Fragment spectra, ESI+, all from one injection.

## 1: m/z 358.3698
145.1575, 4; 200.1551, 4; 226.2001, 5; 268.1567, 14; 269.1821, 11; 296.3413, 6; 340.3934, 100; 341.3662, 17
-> Ion formula probably C22H48NO2+. Retention time: 25.3 min.

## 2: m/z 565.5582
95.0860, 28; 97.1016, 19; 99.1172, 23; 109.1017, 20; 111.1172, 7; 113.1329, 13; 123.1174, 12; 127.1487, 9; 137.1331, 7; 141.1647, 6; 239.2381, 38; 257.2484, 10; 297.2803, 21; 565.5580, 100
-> Ranked ion formulas (unconfirmed): C37H73O3+ (94% of fragment height). Top candidate: [M+H]+ of C37H72O3. Assuming C37H73O3+: assigned ions: 297.2803 C19H37O2+, 257.2484 C16H33O2+, 239.2381 C16H31O+, 141.1647 C10H21+, 137.1331 C10H17+, 127.1487 C9H19+, 123.1174 C9H15+, 113.1329 C8H17+, 111.1172 C8H15+, 109.1017 C8H13+, 99.1172 C7H15+, 97.1016 C7H13+, 95.0860 C7H11+. Retention time: 25.3 min.

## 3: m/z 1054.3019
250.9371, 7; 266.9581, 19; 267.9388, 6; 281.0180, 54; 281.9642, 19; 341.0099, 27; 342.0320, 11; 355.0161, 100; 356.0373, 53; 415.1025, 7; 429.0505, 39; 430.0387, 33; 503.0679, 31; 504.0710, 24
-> Likely siloxane background ion. A better scan would help confirm this. Retention time: 25.3 min.

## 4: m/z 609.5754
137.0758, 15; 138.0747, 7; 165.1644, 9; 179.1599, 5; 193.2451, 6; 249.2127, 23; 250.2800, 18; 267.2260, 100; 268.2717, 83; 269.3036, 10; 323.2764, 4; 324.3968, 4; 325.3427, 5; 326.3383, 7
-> Ion formula probably C39H75O4+. The selected precursor is its M+2 isotope peak. Retention time: 25.2 min.

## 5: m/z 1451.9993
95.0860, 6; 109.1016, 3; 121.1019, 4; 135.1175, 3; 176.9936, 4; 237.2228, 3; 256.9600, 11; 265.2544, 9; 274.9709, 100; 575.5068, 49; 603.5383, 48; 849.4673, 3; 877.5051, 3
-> Likely formula C79H146O17P2 ([M+Na]+, ion C79H146NaO17P2+). Likely class: Glycerophospholipids. Retention time: 25.5 min.
Assigned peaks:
  95.0860 C7H11+
  256.9600 C3H8NaO8P2+
  265.2544 C18H33O+
  274.9709 C3H10NaO9P2+

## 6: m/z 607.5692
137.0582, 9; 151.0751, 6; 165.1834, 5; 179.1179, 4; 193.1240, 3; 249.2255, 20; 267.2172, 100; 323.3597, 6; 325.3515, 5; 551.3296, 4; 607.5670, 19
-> Ion formula C39H75O4+; adduct and structure open. A better scan would help confirm this. Much of the strong signal is not assigned to this ion. Retention time: 25.2 min.

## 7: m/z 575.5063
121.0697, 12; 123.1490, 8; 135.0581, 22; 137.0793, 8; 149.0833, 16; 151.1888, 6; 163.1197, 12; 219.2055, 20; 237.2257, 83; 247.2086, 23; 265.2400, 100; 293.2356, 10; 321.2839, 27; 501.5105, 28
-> Ion formula probably C37H67O4+. A better scan would help confirm this. Much of the strong signal is not assigned to this ion. Retention time: 25.4 min.

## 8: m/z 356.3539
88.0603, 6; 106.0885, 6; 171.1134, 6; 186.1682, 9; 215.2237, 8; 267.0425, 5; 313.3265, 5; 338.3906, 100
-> Ion formula C22H46NO2+; adduct and structure open. Much of the strong signal is not assigned to this ion. Retention time: 25.4 min.

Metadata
Species: Homo sapiens
Mass spectrometer: LTQ Orbitrap Velos
Treatment: viral protein NSP2 plasmid
Time: 48 h
Material: cells
Strain: HEK293T
Data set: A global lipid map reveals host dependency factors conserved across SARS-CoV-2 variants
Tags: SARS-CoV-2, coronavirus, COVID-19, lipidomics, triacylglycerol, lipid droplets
